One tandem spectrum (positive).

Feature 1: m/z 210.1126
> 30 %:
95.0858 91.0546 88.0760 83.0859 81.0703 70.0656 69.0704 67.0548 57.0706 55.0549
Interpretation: Precursor loses C5H7NO3 to 81.0703. Fragments: 95.0858 C7H11+, 69.0704 C5H9+, 55.0549 C4H7+. Tentative composition C11H16NO3+. RT 0.1 min.

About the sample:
Species: Mus musculus
Instrument: Q Exactive Plus
Sample: material: liver; time: 17 days after infection; treatment: infected, carnitine; method: C8 column, positive mode, Q Exactive Plus; health: acute Chagas disease; strain: C3H/HeJ
Title: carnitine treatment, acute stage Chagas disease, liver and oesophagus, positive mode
